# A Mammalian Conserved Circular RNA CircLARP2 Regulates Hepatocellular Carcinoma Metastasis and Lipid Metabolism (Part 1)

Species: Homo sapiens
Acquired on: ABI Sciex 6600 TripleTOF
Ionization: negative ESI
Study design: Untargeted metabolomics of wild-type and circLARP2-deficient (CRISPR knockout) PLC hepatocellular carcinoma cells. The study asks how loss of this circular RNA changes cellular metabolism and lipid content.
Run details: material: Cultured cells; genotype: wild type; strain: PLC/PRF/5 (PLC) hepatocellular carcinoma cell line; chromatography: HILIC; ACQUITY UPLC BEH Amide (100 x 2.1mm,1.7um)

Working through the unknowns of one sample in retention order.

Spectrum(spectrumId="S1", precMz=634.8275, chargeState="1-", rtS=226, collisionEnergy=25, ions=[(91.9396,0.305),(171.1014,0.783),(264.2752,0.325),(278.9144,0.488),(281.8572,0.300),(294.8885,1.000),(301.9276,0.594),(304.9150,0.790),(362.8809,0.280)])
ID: Likely inorganic or metal-containing ion. Confidence 0.65.

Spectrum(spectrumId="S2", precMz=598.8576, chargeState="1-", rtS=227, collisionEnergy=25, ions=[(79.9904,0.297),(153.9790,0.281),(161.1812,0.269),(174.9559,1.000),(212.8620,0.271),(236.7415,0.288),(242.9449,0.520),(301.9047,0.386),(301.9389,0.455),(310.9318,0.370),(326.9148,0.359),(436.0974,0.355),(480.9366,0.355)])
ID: Likely inorganic or metal-containing ion. Confidence 0.65.

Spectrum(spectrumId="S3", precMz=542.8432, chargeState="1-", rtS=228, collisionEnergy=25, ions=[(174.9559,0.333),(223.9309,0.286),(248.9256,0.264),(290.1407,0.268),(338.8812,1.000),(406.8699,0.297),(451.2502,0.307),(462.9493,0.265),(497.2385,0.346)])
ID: Likely inorganic or metal-containing ion. Confidence 0.65.

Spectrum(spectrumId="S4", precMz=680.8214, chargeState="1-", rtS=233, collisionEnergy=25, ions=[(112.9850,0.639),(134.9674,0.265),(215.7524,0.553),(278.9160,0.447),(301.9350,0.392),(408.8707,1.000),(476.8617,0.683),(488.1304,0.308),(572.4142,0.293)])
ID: Likely inorganic or metal-containing ion. Confidence 0.80.

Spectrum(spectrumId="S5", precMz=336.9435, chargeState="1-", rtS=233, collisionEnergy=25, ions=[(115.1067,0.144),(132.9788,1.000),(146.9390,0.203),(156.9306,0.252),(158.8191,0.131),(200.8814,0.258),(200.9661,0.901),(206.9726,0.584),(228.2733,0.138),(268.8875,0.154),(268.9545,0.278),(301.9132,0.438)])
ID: Likely inorganic or metal-containing ion. Confidence 0.80.

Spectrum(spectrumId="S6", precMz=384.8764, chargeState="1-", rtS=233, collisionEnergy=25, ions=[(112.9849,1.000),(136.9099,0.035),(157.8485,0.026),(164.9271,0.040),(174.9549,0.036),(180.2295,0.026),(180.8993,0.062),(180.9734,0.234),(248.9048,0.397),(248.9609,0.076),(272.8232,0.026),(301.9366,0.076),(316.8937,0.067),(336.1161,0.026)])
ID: Likely inorganic or metal-containing ion. Confidence 0.80. The spectrum may be mixed.

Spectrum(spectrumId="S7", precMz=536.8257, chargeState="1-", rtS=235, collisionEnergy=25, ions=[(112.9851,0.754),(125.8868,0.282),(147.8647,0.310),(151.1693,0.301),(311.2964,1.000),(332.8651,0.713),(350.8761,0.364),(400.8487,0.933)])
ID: Likely inorganic or metal-containing ion. Confidence 0.65. The spectrum may be mixed.

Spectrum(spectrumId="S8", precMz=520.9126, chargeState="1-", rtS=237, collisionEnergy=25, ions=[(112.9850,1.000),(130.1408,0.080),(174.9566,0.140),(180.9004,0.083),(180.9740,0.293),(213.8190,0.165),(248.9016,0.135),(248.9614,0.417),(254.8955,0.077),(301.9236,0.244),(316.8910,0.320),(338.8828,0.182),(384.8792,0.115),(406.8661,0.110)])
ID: Likely inorganic or metal-containing ion. Confidence 0.80.

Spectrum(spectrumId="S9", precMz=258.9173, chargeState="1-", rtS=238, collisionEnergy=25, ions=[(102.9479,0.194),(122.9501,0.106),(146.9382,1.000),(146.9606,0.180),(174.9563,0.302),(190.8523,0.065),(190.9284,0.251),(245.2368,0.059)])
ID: Likely inorganic or metal-containing ion. Confidence 0.80.

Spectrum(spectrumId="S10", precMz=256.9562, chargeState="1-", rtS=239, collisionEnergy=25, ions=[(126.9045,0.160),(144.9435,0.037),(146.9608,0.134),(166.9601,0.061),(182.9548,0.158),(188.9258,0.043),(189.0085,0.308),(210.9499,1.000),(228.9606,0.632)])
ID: Likely inorganic or metal-containing ion. Confidence 0.80.

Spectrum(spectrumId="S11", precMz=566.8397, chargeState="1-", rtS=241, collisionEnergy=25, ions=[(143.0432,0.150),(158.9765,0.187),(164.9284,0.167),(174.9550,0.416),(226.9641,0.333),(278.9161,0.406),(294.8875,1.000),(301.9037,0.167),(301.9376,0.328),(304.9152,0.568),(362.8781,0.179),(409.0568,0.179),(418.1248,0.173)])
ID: Likely inorganic or metal-containing ion. Confidence 0.80.

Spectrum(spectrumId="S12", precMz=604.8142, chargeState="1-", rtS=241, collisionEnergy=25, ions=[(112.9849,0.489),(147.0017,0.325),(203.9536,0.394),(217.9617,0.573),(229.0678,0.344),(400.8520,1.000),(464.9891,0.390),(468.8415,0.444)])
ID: Likely inorganic or metal-containing ion. Confidence 0.65.

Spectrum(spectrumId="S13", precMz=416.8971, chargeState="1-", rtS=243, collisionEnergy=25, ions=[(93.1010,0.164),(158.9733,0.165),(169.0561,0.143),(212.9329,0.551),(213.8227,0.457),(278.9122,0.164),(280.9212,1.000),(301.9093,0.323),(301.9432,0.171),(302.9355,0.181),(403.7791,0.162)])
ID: Likely inorganic or metal-containing ion. Confidence 0.65.

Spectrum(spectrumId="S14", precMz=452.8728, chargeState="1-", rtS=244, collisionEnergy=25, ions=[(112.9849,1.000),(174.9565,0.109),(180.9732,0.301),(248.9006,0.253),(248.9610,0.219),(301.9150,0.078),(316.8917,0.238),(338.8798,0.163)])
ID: Likely inorganic or metal-containing ion. Confidence 0.80. The spectrum may be mixed.

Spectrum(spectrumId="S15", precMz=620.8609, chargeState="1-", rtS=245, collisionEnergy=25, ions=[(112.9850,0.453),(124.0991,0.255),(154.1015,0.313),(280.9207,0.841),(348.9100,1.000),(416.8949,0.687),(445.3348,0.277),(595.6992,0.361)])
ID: Likely inorganic or metal-containing ion. Confidence 0.80.
